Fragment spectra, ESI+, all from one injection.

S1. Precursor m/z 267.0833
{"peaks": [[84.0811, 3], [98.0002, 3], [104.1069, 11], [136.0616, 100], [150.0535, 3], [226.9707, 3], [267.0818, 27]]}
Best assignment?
Best ion formula, uncertain: C11H16NaO6+. This ion alone may not settle the call. Some main peaks are unassigned, so the spectrum may be mixed. RT = 0.4 min

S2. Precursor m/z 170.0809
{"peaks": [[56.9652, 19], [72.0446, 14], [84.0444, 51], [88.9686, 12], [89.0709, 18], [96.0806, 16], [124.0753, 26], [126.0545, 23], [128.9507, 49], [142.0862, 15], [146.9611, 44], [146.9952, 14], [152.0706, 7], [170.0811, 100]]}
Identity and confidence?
Ion formula C8H12NO3+; adduct and structure open. RT = 0.4 min

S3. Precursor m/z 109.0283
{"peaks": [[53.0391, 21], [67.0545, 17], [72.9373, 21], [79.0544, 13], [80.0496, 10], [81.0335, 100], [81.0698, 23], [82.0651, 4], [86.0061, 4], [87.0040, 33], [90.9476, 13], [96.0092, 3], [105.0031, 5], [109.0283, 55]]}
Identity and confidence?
Ion formula C6H5O2+; adduct and structure open. A better scan would help confirm this. RT = 0.5 min

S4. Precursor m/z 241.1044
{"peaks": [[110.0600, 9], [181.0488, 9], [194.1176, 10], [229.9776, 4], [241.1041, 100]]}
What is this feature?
Best ion formula, uncertain: C10H18NaO5+. A better scan would help confirm this. RT = 0.5 min

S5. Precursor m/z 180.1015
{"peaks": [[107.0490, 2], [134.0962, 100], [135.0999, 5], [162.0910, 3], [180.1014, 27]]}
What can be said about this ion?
[M+H]+ of C10H13NO2; best candidate, uncertain: N-Methylphenylalanine, CNC(Cc1ccccc1)C(=O)O. Class: Carboxylic acids and derivatives. Estimated probability 0.63. RT = 0.5 min.
Fragment ions: m/z 134.0962 C9H12N+ loss of CH2O2; m/z 180.1014 C10H14NO2+ (precursor)
Ranked candidates for C10H13NO2 [M+H]+: N-Methylphenylalanine, CNC(Cc1ccccc1)C(=O)O, p=0.63; other, p=0.37

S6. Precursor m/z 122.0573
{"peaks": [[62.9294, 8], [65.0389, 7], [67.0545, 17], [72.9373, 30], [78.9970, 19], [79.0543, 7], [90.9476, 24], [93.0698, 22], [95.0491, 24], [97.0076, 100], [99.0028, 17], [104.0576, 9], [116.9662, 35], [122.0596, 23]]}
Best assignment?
By mass alone: 67.0545 C5H7+. No confident formula. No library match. RT = 0.5 min

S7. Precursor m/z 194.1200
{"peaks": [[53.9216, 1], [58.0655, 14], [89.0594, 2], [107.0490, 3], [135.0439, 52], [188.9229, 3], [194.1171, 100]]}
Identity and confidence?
Likely formula C11H15NO2 ([M+H]+, ion C11H16NO2+). Estimated probability 0.90. RT = 0.6 min.
Fragment ions: m/z 58.0655 C3H8N+ loss of C8H8O2; m/z 107.0490 C7H7O+ loss of C4H9NO; m/z 135.0439 C8H7O2+ loss of C3H9N; m/z 194.1171 C11H16NO2+ (precursor)
Ranked candidates for C11H15NO2 [M+H]+: Butyl 4-aminobenzoate, CCCCOC(=O)c1ccc(N)cc1, p=0.30; pentyl pyridine-4-carboxylate, CCCCCOC(=O)c1ccncc1, p=0.07; other, p=0.63

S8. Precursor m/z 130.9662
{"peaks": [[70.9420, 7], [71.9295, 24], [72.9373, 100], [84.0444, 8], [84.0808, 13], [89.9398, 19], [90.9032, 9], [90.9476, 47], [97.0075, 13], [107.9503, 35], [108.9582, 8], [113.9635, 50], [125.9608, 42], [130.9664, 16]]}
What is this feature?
Likely inorganic or metal-containing ion. Estimated probability 0.80. RT = 0.6 min

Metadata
Organism or sample type: Homo sapiens
Instrument: Q Exactive
Study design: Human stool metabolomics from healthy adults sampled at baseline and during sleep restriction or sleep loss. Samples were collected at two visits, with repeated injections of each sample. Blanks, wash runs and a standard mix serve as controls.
Extract: ethanol-water (9:1)
Method: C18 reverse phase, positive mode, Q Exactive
Material: stool
Treatment: sleep restriction/sleep loss
Time: visit 2
Title: ONR Primary - Stool
